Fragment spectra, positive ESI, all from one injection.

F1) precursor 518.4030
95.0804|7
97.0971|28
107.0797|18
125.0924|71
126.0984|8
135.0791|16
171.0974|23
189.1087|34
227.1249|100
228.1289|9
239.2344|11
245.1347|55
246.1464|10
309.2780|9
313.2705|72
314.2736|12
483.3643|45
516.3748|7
The ion is C28H56NO7+. This scan alone may not settle the call. Much of the strong signal is not assigned to this ion. It comes off at 9.0 min.

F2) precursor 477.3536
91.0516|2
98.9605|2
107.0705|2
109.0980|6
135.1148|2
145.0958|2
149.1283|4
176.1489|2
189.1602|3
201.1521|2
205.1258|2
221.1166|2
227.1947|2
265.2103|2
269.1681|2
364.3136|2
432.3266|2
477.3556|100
Ion formula probably C29H49O5+. This scan alone may not settle the call. It comes off at 9.8 min.

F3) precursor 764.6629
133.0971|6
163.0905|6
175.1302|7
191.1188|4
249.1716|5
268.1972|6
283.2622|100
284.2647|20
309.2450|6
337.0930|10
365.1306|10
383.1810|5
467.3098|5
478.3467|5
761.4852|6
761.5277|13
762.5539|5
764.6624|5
Ion formula probably C43H90NO9+. This scan alone may not settle the call. Estimated probability 0.68. It comes off at 9.8 min.
Structure candidates for C43H86O9 [M+NH4]+, most likely first: 0.34 CCCCCCCCCCCCCCCC(=O)OCCOCCOCCOCCOCCOCCOCCOCCCCCCCCCCCCC | 0.66 not listed
Peaks: m/z 283.2622 C18H35O2+ | m/z 764.6624 C43H90NO9+ precursor

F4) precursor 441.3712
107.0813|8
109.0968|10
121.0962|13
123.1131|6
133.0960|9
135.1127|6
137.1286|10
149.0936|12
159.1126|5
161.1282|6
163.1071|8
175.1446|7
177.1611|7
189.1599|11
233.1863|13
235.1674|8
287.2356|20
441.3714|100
The ion is C30H49O2+. It comes off at 9.4 min.

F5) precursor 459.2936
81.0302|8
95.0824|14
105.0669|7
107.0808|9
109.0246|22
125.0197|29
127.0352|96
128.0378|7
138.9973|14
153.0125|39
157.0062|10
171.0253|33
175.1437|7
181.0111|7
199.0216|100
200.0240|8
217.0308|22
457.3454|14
Ion formula probably C24H43O8+. This scan alone may not settle the call. Much of the strong signal is not assigned to this ion. It comes off at 8.6 min.

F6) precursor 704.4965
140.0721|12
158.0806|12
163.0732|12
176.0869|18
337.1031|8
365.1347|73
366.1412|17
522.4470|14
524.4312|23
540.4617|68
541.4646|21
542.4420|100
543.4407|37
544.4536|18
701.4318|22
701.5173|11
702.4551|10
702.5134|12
Neutral losses: C6H10O5 to 542.4420. No formula scored well. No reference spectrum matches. It comes off at 9.2 min.

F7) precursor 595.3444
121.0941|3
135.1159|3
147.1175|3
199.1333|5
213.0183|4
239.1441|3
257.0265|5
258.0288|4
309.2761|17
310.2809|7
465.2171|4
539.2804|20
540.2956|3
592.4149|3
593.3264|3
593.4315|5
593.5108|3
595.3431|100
Neutral losses: C4H8 to 539.2804. Low-mass fragments fit 135.1159 C10H15+. No formula scored well. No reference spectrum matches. It comes off at 9.3 min.

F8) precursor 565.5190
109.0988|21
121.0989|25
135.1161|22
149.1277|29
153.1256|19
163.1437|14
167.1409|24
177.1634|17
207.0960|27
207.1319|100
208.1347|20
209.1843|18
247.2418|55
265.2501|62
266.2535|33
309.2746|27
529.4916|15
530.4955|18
Ion formula probably C36H69O4+. This scan alone may not settle the call. Much of the strong signal is not assigned to this ion. It comes off at 9.0 min.

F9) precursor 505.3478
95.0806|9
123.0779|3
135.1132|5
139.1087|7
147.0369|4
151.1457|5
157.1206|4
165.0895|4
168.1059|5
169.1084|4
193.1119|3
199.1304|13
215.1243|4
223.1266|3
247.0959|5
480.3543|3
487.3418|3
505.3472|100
Ion formula probably C28H50NaO6+. It comes off at 9.3 min.

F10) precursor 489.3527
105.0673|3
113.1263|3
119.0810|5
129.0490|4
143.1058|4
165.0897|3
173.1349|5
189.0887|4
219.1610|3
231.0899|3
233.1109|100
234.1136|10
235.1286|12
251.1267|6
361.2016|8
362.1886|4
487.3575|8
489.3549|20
Ion formula probably C28H50NaO5+. This scan alone may not settle the call. Much of the strong signal is not assigned to this ion. It comes off at 9.7 min.

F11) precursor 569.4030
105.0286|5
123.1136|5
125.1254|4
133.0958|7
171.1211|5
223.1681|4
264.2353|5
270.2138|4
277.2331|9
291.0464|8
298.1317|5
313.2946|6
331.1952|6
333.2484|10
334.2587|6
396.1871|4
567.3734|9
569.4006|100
Ion formula probably C30H58NaO8+. Another ion of the same compound would help confirm this. It comes off at 8.9 min.

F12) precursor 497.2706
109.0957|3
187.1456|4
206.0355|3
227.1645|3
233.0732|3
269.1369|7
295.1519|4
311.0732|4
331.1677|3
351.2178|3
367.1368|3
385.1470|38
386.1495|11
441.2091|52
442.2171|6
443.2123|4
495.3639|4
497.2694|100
Ion formula probably C24H42NaO9+. Estimated probability 0.60. It comes off at 8.5 min.
Peaks: m/z 227.1645 C13H23O3+ | m/z 269.1369 C14H21O5+ | m/z 311.0732 C12H16NaO8+ (C12H26O lost) | m/z 367.1368 C16H24NaO8+ (C8H18O lost) | m/z 385.1470 C16H26NaO9+ (C8H16 lost) | m/z 441.2091 C20H34NaO9+ (C4H8 lost) | m/z 497.2694 C24H42NaO9+ precursor

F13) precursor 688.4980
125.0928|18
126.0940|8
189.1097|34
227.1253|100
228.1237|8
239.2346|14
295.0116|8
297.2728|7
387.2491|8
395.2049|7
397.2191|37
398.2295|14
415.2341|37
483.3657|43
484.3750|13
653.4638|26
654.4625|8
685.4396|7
The ion is C37H70NO10+. This scan alone may not settle the call. Much of the strong signal is not assigned to this ion. It comes off at 9.5 min.

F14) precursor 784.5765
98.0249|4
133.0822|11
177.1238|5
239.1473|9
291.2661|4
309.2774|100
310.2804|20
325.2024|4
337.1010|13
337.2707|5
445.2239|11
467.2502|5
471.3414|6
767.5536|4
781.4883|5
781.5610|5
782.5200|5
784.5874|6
Ion C40H82NO13+, likely [M+NH4]+ of C40H78O13; structure open. This scan alone may not settle the call. Estimated probability 0.78. It comes off at 8.7 min.
Structure candidates for C40H78O13 [M+NH4]+, most likely first: 0.13 CCCCCCCCC=CCCCCCCCC(=O)OCCOCCOCCOCCOCCOCCOCCOCCOCCOCCOCCO (in silico) | 0.87 not listed
Peaks: m/z 239.1473 C10H23O6+ | m/z 291.2661 C20H35O+ | m/z 309.2774 C20H37O2+

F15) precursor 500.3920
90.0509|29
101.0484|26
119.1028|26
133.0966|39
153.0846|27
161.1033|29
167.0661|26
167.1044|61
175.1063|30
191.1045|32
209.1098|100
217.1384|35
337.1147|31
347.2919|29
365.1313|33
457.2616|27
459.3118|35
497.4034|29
Ion formula probably C28H54NO6+. This scan alone may not settle the call. It comes off at 9.4 min.

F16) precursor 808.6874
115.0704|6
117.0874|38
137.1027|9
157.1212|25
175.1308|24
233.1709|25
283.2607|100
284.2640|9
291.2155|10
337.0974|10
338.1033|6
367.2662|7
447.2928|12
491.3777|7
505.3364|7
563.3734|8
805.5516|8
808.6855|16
Ion formula probably C45H94NO10+. This scan alone may not settle the call. It comes off at 9.8 min.

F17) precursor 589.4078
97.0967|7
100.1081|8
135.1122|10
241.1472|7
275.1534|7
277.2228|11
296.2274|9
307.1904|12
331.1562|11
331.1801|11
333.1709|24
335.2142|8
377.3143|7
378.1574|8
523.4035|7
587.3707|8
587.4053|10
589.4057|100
Ion formula probably C35H57O7+. This scan alone may not settle the call. It comes off at 9.8 min.

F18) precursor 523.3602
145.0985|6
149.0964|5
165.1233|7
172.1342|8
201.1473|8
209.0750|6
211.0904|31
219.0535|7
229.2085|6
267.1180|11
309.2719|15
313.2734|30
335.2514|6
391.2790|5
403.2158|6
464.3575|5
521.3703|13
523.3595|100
Ion formula probably C28H52NaO7+. This scan alone may not settle the call. It comes off at 9.0 min.

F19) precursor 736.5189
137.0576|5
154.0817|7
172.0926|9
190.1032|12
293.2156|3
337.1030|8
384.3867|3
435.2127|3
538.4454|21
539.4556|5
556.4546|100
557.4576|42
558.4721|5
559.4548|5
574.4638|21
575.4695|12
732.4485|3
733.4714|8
Ion C38H74NO12+, likely [M+H]+ of C38H73NO12; structure open. Estimated probability 0.78. It comes off at 8.6 min.
Structure candidates for C38H73NO12 [M+H]+, most likely first: 0.13 CCCCCCCCCCCCCCCCCCCCCCC(O)C(=O)NC(COC1OC(CO)C(O)C(O)C1O)C(O)C(O)CCCC(=O)O (in silico) | 0.87 not listed
Peaks: m/z 538.4454 C32H60NO5+ (C6H14O7 lost) | m/z 556.4546 C32H62NO6+ (C6H12O6 lost) | m/z 558.4721 C32H64NO6+ (C6H10O6 lost) | m/z 559.4548 C32H63O7+ (C6H11NO5 lost) | m/z 574.4638 C32H64NO7+ (C6H10O5 lost)

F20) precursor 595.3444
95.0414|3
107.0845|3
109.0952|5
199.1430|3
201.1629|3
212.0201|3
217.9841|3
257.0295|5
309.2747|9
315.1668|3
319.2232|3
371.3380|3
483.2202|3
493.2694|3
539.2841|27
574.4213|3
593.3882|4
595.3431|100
Neutral losses: C4H8 to 539.2841. Low-mass fragments fit 107.0845 C8H11+. No formula scored well. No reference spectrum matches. It comes off at 9.3 min.

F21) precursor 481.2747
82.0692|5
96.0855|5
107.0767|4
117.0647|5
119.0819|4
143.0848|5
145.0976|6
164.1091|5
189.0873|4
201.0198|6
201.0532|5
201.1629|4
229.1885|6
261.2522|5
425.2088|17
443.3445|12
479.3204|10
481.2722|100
Low-mass fragments fit 143.0848 C11H11+, 117.0647 C4H9N2O2+. No formula scored well. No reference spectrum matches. It comes off at 8.5 min.

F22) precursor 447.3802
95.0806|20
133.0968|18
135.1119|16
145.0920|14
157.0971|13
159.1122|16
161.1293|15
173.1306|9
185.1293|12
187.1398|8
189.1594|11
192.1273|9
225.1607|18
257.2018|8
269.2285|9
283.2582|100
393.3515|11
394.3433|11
Ion formula probably C29H51O3+. This scan alone may not settle the call. Much of the strong signal is not assigned to this ion. It comes off at 8.8 min.

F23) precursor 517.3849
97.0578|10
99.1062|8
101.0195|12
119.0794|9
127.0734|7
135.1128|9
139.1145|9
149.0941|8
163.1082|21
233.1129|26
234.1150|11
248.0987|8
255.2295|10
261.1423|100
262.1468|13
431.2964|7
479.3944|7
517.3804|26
The ion is C30H54NaO5+. This scan alone may not settle the call. Much of the strong signal is not assigned to this ion. It comes off at 9.8 min.

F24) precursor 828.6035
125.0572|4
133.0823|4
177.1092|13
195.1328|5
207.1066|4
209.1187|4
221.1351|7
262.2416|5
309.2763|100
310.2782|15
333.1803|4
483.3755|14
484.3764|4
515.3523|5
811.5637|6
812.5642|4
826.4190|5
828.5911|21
[M+NH4]+ of C42H82O14; a weak lead is CCCCCCCCC=CCCCCCCCC(=O)OCCOCCOCCOCCOCCOCCOCCOCCOCCOCCOCCOCCO or something close to it. This scan alone may not settle the call. Estimated probability 0.51. It comes off at 8.6 min.
Structure candidates for C42H82O14 [M+NH4]+, most likely first: 0.51 CCCCCCCCC=CCCCCCCCC(=O)OCCOCCOCCOCCOCCOCCOCCOCCOCCOCCOCCOCCO | 0.04 CCCCCCCCC=CCCCCCCCC(=O)C(O)COCCOCCOCCOCCOCCOCCOCCOCCOCCOCCOCCO | 0.45 not listed
Peaks: m/z 309.2763 C20H37O2+

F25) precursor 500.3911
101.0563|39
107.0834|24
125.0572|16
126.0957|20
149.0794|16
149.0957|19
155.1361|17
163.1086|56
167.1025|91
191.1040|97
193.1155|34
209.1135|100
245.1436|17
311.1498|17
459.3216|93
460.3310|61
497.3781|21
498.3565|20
Ion formula probably C28H54NO6+. This scan alone may not settle the call. It comes off at 9.3 min.

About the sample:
Organism or sample type: Homo sapiens
Mass spectrometer: maXis
Study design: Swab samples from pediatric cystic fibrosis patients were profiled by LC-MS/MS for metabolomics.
Method: maXis LC-MS/MS
Clinical group: pediatric cystic fibrosis
Study: Pediatric CF samples
